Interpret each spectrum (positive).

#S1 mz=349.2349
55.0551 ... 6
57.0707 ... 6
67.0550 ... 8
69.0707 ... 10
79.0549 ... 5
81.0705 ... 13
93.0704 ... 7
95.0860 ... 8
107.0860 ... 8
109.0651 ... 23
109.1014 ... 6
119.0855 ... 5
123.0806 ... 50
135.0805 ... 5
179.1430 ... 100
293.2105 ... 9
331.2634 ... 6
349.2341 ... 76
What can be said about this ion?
Ion formula probably C19H34NaO4+. CE 27.5.
Peak assignments: m/z 55.0551 C4H7+; m/z 57.0707 C4H9+; m/z 67.0550 C5H7+; m/z 69.0707 C5H9+; m/z 79.0549 C6H7+; m/z 81.0705 C6H9+; m/z 93.0704 C7H9+; m/z 95.0860 C7H11+; m/z 107.0860 C8H11+; m/z 109.0651 C7H9O+; m/z 109.1014 C8H13+; m/z 119.0855 C9H11+; m/z 123.0806 C8H11O+; m/z 135.0805 C9H11O+; m/z 179.1430 C12H19O+; m/z 349.2341 C19H34NaO4+ (precursor)

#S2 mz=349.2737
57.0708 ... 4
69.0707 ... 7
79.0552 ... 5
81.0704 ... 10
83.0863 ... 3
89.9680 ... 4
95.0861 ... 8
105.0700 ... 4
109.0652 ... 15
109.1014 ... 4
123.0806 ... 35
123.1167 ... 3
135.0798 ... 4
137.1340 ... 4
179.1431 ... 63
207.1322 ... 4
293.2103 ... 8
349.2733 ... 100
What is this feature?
[M+H]+ of C22H36O3; a weak lead is 12,15-Epoxy-13,14-dimethyleicosa-10,12,14-trienoic acid, CCCCCc1oc(C=CCCCCCCCCC(=O)O)c(C)c1C or something close to it. CE 27.5.
Chance of each structure for C22H36O3 [M+H]+: 12,15-Epoxy-13,14-dimethyleicosa-10,12,14-trienoic acid, CCCCCc1oc(C=CCCCCCCCCC(=O)O)c(C)c1C (54%); none of these (46%)
Peak assignments: m/z 57.0708 C4H9+; m/z 69.0707 C5H9+; m/z 79.0552 C6H7+; m/z 81.0704 C6H9+; m/z 83.0863 C6H11+; m/z 95.0861 C7H11+; m/z 105.0700 C8H9+; m/z 109.0652 C7H9O+; m/z 109.1014 C8H13+; m/z 123.0806 C8H11O+; m/z 123.1167 C9H15+; m/z 135.0798 C9H11O+; m/z 179.1431 C12H19O+; m/z 349.2733 C22H37O3+ (precursor)

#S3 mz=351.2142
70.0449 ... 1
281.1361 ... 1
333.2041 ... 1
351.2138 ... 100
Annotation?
Ion formula probably C18H32NaO5+. CE 27.5.
Peak assignments: m/z 281.1361 C13H22NaO5+ (C5H10 lost); m/z 333.2041 C18H30NaO4+ (H2O lost); m/z 351.2138 C18H32NaO5+ (precursor)

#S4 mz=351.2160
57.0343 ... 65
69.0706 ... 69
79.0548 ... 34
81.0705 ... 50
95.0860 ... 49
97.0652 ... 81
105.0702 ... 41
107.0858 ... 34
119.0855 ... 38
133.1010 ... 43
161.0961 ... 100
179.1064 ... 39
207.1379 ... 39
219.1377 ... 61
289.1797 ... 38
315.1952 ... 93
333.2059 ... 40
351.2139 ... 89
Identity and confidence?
Precursor loses H2O to 333.2059, 2 H2O to 315.1952. Tentative formulas, best first: C20H31O5+ 0.90. Assuming C20H31O5+: assigned ions: 333.2059 C20H29O4+, 315.1952 C20H27O3+, 289.1797 C18H25O3+, 219.1377 C14H19O2+, 207.1379 C13H19O2+, 179.1064 C11H15O2+, 161.0961 C11H13O+, 133.1010 C10H13+, 119.0855 C9H11+, 107.0858 C8H11+, 105.0702 C8H9+, 97.0652 C6H9O+, 95.0860 C7H11+, 81.0705 C6H9+, 79.0548 C6H7+, 69.0706 C5H9+, 57.0343 C3H5O+. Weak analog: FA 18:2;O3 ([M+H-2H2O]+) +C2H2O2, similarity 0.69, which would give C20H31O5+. CE 27.5.

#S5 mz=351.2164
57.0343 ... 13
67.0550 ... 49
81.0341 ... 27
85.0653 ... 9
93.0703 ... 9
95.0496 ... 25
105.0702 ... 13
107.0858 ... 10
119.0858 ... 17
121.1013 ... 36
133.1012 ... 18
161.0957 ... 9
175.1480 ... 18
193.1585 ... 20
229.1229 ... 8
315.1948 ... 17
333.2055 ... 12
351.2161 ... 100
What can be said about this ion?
Likely formula C20H30O5 ([M+H]+, ion C20H31O5+). CE 27.5.
Peak assignments: m/z 57.0343 C3H5O+; m/z 67.0550 C5H7+; m/z 81.0341 C5H5O+; m/z 85.0653 C5H9O+; m/z 93.0703 C7H9+; m/z 95.0496 C6H7O+; m/z 105.0702 C8H9+; m/z 107.0858 C8H11+; m/z 119.0858 C9H11+; m/z 121.1013 C9H13+; m/z 133.1012 C10H13+; m/z 161.0957 C11H13O+; m/z 175.1480 C13H19+; m/z 193.1585 C13H21O+; m/z 333.2055 C20H29O4+ (H2O lost); m/z 351.2161 C20H31O5+ (precursor)

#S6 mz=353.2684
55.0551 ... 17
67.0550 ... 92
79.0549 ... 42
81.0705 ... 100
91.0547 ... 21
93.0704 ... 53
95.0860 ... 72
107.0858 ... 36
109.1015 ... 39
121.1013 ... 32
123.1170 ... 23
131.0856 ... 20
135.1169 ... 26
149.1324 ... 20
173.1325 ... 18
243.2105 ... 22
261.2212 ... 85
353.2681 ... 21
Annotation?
Tentatively the lipid MG 18:3 (C21H36O4, [M+H]+). CE 27.5.
Peak assignments: m/z 55.0551 C4H7+; m/z 67.0550 C5H7+; m/z 79.0549 C6H7+; m/z 81.0705 C6H9+; m/z 91.0547 C7H7+; m/z 93.0704 C7H9+; m/z 95.0860 C7H11+; m/z 107.0858 C8H11+; m/z 109.1015 C8H13+; m/z 121.1013 C9H13+; m/z 123.1170 C9H15+; m/z 131.0856 C10H11+; m/z 135.1169 C10H15+; m/z 149.1324 C11H17+; m/z 173.1325 C13H17+; m/z 243.2105 C18H27+; m/z 261.2212 C18H29O+ (C3H8O3 lost); m/z 353.2681 C21H37O4+ (precursor)

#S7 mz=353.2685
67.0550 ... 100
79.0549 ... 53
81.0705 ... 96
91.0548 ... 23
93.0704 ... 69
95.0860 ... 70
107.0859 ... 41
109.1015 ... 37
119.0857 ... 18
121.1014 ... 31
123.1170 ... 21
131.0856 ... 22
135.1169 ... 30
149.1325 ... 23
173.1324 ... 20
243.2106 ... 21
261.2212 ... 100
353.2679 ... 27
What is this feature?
Tentatively the lipid MG 18:3 (C21H36O4, [M+H]+). CE 27.5.
Peak assignments: m/z 67.0550 C5H7+; m/z 79.0549 C6H7+; m/z 81.0705 C6H9+; m/z 91.0548 C7H7+; m/z 93.0704 C7H9+; m/z 95.0860 C7H11+; m/z 107.0859 C8H11+; m/z 109.1015 C8H13+; m/z 119.0857 C9H11+; m/z 121.1014 C9H13+; m/z 123.1170 C9H15+; m/z 131.0856 C10H11+; m/z 135.1169 C10H15+; m/z 149.1325 C11H17+; m/z 173.1324 C13H17+; m/z 243.2106 C18H27+; m/z 261.2212 C18H29O+ (C3H8O3 lost); m/z 353.2679 C21H37O4+ (precursor)

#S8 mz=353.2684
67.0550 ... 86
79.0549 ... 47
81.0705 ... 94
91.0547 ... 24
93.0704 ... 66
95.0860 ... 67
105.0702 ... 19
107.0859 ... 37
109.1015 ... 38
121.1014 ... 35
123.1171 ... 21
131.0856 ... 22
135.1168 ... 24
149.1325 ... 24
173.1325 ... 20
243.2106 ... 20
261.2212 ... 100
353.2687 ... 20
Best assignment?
Tentatively the lipid MG 18:3 (C21H36O4, [M+H]+). CE 27.5.
Peak assignments: m/z 67.0550 C5H7+; m/z 79.0549 C6H7+; m/z 81.0705 C6H9+; m/z 91.0547 C7H7+; m/z 93.0704 C7H9+; m/z 95.0860 C7H11+; m/z 105.0702 C8H9+; m/z 107.0859 C8H11+; m/z 109.1015 C8H13+; m/z 121.1014 C9H13+; m/z 123.1171 C9H15+; m/z 131.0856 C10H11+; m/z 135.1168 C10H15+; m/z 149.1325 C11H17+; m/z 173.1325 C13H17+; m/z 243.2106 C18H27+; m/z 261.2212 C18H29O+ (C3H8O3 lost); m/z 353.2687 C21H37O4+ (precursor)

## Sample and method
Species named by the depositors: Leonurus japonicus
Instrument: Q Exactive
Study: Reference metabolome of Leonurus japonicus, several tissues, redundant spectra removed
